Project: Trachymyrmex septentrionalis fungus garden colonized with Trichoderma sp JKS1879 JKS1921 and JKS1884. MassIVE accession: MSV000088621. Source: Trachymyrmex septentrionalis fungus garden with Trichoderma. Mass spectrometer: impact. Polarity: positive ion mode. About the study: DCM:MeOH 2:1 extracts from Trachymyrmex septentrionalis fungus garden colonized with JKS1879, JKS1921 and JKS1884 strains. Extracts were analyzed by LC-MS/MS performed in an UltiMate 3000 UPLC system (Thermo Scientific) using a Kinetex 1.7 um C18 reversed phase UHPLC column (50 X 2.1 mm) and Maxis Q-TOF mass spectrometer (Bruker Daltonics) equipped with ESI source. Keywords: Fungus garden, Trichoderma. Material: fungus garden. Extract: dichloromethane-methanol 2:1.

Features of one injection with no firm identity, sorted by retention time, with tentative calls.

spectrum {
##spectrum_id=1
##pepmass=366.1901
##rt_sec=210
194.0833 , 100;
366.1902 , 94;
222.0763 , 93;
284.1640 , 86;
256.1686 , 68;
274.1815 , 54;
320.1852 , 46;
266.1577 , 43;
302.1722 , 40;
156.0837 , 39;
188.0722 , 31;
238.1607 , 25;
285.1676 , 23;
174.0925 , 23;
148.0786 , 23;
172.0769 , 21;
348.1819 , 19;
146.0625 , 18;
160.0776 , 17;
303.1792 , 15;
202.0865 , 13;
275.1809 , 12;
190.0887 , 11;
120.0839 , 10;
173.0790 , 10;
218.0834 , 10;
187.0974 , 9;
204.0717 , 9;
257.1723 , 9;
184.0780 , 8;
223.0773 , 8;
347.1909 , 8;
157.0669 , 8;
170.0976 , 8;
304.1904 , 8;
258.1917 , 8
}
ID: Ion C19H28NO6+, likely [M+H]+ of C19H27NO6; structure open.
Peaks:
- 157.0669: C11H9O+
- 160.0776: C10H10NO+
- 170.0976: C12H12N+
- 172.0769: C11H10NO+
- 174.0925: C11H12NO+
- 184.0780: C12H10NO+
- 187.0974: C9H15O4+
- 188.0722: C11H10NO2+
- 190.0887: C11H12NO2+
- 194.0833: C10H12NO3+
- 202.0865: C12H12NO2+
- 218.0834: C12H12NO3+
- 222.0763: C11H12NO4+
- 238.1607: C17H20N+
- 274.1815: C17H24NO2+ loss of C2H4O4
- 320.1852: C18H26NO4+ loss of CH2O2
- 348.1819: C19H26NO5+ loss of H2O
- 366.1902: C19H28NO6+ (precursor)

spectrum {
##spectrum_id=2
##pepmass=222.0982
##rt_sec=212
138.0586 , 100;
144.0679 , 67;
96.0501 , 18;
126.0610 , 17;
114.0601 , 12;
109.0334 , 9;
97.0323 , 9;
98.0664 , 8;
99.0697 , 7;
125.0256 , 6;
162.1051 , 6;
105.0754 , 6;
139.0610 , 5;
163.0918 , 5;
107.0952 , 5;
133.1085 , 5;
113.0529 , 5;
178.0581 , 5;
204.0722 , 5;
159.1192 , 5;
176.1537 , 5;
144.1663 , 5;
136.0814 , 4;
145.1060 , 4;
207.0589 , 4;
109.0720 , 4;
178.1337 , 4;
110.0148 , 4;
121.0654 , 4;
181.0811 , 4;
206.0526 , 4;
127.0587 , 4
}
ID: Best ion formula, uncertain: C8H16NO6+. Much of the strong signal is not assigned to this ion.

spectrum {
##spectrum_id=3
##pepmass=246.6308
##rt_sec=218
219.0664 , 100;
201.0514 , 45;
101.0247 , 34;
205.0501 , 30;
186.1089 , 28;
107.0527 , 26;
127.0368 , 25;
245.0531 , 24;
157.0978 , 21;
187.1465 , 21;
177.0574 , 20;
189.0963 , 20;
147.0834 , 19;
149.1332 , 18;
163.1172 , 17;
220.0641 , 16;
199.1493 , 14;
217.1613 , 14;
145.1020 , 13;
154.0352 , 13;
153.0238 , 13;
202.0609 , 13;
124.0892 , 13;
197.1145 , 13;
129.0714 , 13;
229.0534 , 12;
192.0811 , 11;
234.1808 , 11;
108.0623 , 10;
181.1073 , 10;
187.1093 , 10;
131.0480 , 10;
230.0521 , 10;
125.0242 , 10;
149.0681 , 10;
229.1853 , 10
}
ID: No confident formula. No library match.

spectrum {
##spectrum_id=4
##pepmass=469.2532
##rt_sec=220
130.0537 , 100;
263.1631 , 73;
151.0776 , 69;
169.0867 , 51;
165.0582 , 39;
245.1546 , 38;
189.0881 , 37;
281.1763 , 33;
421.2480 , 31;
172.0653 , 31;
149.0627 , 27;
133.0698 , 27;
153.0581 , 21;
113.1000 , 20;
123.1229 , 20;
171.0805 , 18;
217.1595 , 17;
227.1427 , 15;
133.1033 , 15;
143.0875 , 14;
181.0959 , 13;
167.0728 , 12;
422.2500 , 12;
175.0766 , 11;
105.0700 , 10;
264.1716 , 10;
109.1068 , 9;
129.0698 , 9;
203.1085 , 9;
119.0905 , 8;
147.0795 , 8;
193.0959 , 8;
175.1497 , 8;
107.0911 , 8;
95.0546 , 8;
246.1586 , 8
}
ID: Fragments with one fitting formula: 143.0875 C11H11+. No confident formula. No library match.

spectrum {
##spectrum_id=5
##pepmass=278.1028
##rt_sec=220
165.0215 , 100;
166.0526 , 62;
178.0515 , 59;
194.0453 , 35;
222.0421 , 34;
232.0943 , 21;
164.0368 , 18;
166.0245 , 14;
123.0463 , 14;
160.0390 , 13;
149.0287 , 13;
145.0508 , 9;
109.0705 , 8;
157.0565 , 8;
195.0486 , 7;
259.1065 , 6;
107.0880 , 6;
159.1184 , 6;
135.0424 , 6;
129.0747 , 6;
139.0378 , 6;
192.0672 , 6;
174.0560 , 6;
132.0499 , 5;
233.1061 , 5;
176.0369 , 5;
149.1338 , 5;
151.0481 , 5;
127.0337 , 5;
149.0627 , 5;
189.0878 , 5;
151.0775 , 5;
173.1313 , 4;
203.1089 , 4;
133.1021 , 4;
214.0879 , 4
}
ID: Best ion formula, uncertain: C14H16NO5+. This scan alone may not settle the call.
Peaks:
- 133.1021: C10H13+
- 145.0508: C6H9O4+
- 151.0775: C9H11O2+
- 159.1184: C12H15+
- 160.0390: C9H6NO2+
- 174.0560: C10H8NO2+
- 178.0515: C9H8NO3+
- 192.0672: C10H10NO3+ loss of C4H6O2
- 194.0453: C9H8NO4+ loss of C5H8O
- 203.1089: C13H15O2+ loss of CHNO3
- 214.0879: C13H12NO2+ loss of CH2O2 + H2O
- 222.0421: C10H8NO5+ loss of C4H8

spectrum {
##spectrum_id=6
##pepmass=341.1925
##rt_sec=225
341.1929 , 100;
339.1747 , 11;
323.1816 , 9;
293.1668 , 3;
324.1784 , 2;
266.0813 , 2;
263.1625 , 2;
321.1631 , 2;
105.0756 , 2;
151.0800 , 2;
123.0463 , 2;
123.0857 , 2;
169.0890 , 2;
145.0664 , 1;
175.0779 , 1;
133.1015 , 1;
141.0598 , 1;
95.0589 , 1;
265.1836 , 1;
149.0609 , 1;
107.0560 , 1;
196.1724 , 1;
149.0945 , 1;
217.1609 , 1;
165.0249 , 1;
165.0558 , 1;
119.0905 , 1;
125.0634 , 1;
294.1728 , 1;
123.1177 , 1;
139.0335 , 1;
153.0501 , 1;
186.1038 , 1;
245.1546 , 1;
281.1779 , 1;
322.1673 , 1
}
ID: Fragments with one fitting formula: 133.1015 C10H13+, 123.1177 C9H15+. No confident formula. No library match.

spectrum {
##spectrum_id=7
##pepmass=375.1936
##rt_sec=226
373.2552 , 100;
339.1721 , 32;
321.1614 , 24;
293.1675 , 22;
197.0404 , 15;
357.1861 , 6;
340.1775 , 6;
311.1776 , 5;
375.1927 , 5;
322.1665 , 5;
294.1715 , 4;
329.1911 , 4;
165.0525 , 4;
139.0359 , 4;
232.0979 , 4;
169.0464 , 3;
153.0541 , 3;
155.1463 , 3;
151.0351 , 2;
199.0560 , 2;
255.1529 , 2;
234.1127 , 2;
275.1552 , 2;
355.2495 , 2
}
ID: Best ion formula, uncertain: C20H27N2O5+.

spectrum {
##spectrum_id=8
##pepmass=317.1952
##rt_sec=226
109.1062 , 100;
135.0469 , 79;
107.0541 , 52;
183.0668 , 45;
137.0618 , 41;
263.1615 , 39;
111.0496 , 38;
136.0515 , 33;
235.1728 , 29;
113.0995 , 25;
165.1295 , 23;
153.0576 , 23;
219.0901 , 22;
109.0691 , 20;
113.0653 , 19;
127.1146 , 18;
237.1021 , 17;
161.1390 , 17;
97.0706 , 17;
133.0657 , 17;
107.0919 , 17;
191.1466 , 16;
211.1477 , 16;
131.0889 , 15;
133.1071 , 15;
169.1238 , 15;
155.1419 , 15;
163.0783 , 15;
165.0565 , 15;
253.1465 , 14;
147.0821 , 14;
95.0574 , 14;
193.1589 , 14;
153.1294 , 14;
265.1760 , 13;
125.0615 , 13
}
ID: Best ion formula, uncertain: C16H29O6+. This scan alone may not settle the call. Much of the strong signal is not assigned to this ion.

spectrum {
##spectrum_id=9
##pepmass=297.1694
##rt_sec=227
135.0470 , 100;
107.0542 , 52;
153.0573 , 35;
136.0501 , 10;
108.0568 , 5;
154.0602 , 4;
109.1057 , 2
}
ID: Best ion formula, uncertain: C16H25O5+. Much of the strong signal is not assigned to this ion.

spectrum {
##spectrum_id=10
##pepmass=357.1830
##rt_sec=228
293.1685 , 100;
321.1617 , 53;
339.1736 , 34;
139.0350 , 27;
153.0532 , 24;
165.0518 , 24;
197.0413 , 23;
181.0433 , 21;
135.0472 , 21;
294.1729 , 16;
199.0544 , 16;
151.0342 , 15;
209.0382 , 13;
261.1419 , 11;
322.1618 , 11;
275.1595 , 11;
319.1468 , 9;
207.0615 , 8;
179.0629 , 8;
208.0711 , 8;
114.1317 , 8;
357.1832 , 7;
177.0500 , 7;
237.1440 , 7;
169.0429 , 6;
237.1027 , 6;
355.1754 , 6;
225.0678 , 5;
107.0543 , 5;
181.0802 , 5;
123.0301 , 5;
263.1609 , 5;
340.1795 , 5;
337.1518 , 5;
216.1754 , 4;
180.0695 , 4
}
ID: Precursor loses H2O to 339.1736, CH2O2 + H2O to 293.1685. No confident formula. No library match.

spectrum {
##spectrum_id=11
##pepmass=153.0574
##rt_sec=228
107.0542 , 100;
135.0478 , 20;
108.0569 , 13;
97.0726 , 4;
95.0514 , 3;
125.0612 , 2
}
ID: Precursor loses H2O to 135.0478. Candidate ion formulas, none certain: C5H13O3S+, score 0.79. The first would be C5H12O3S as [M+H]+. Assuming C5H13O3S+: peaks explained: 135.0478 C5H11O2S+, 107.0542 C4H11OS+. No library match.

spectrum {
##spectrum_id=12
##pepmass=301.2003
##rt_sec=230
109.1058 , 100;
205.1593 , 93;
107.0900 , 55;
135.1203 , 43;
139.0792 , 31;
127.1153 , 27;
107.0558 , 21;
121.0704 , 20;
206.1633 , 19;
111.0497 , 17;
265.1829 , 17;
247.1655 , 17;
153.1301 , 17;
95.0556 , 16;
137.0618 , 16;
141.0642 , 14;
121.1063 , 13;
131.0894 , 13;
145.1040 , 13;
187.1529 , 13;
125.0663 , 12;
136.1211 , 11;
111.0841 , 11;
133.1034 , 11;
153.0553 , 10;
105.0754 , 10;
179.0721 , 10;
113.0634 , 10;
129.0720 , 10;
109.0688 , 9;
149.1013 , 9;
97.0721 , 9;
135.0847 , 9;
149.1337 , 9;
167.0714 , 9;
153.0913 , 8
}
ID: Best ion formula, uncertain: C16H29O5+. Much of the strong signal is not assigned to this ion.

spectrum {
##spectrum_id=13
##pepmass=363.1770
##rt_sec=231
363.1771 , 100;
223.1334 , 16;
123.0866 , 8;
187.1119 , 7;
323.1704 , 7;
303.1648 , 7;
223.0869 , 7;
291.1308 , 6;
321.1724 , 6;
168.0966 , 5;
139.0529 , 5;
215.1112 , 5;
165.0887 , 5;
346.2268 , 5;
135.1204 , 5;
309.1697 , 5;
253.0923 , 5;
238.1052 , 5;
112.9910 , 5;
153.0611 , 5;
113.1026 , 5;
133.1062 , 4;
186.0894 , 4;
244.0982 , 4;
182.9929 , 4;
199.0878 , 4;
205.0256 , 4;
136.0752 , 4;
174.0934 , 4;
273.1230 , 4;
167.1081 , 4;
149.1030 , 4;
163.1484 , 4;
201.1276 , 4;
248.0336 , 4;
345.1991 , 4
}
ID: Precursor loses C6H10O5 to 201.1276. No confident formula. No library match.

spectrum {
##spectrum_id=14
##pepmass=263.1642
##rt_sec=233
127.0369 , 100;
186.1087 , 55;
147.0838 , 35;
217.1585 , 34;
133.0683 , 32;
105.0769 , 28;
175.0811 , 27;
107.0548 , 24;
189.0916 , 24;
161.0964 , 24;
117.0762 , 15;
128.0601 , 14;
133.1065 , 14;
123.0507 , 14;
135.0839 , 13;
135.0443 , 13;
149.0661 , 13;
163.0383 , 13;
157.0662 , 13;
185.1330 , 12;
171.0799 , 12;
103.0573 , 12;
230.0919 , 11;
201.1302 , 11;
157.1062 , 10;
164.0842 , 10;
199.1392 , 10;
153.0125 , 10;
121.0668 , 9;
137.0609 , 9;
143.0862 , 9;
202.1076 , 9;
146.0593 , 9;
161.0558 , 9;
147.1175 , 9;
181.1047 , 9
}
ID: Ion C16H23O3+, likely [M+H]+ of C16H22O3; structure open. Much of the strong signal is not assigned to this ion.

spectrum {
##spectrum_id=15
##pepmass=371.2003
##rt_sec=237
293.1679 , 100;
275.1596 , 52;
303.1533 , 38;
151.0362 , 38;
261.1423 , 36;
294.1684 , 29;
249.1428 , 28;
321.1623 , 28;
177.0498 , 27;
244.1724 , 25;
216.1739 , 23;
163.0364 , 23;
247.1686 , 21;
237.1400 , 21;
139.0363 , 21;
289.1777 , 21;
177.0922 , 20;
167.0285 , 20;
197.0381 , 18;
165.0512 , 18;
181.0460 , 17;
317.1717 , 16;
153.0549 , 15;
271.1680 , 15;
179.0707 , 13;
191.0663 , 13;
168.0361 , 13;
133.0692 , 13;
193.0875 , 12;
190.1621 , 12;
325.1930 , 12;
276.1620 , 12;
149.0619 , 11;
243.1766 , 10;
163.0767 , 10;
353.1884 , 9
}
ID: Precursor loses 3 H2O to 317.1717. No confident formula. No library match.

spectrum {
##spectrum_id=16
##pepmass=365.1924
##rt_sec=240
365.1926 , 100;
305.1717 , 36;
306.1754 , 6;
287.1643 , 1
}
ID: Ion C18H30NaO6+, likely [M+Na]+ of C18H30O6; structure open. This ion alone may not settle the call.
Peaks:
- 305.1717: C16H26NaO4+ loss of C2H4O2
- 365.1926: C18H30NaO6+ (precursor)
